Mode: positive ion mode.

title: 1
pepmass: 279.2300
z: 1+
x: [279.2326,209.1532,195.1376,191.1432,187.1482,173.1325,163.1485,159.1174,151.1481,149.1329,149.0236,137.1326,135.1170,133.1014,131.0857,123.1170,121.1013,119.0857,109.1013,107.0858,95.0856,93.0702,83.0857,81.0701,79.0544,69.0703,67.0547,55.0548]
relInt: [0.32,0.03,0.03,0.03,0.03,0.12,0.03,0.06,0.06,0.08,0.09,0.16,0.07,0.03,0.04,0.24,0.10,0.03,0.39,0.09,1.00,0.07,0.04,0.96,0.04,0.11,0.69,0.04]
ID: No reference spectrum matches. No formula scored well. Small ions: 151.1481 C11H19+, 137.1326 C10H17+, 123.1170 C9H15+, 121.1013 C9H13+, 109.1013 C8H13+, 95.0856 C7H11+, 69.0703 C5H9+, 67.0547 C5H7+. RT 4.9 min.

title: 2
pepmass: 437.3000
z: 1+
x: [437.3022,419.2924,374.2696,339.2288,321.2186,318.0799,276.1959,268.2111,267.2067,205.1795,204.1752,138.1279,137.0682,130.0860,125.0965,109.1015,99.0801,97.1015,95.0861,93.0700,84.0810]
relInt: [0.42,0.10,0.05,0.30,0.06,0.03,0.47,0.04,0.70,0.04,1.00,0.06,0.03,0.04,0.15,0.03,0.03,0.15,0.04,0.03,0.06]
ann: ["C24H41N2O5+ precursor","C24H39N2O4+ (loss of H2O)","C23H36NO3+ (loss of CH5NO2)","C18H31N2O4+ (loss of C6H10O)","C18H29N2O3+",null,"C17H26NO2+",null,"C15H27N2O2+",null,"C14H22N+","C9H16N+",null,null,"C8H13O+",null,null,"C7H13+","C7H11+",null,"C5H10N+"]
ID: Ion formula probably C24H41N2O5+. RT 4.9 min.

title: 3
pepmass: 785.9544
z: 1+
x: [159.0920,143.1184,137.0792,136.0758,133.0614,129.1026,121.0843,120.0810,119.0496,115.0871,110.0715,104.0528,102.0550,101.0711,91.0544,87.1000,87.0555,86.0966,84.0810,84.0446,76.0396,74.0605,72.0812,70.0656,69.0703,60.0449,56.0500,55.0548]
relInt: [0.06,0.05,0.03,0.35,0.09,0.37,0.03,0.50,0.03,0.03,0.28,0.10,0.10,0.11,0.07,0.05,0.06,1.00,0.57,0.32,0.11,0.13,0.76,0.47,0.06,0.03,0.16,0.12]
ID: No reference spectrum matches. No formula scored well. Small ions: 159.0920 C10H11N2+, 136.0758 C8H10NO+, 129.1026 C6H13N2O+, 120.0810 C8H10N+, 110.0715 C5H8N3+, 102.0550 C4H8NO2+, 101.0711 C4H9N2O+, 91.0544 C7H7+, 87.0555 C3H7N2O+, 86.0966 C5H12N+, 84.0810 C5H10N+, 84.0446 C4H6NO+, 76.0396 C2H6NO2+, 74.0605 C3H8NO+, 72.0812 C4H10N+, 70.0656 C4H8N+, 69.0703 C5H9+, 56.0500 C3H6N+, 55.0548 C4H7+. RT 4.9 min.

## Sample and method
Sample origin: Mus musculus
MS platform: Q Exactive
Preparation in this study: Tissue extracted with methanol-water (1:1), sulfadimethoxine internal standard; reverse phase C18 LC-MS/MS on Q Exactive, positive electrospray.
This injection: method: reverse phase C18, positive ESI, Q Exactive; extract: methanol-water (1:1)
Data set: ABX 3D Mouse Plates 1-16
Accession: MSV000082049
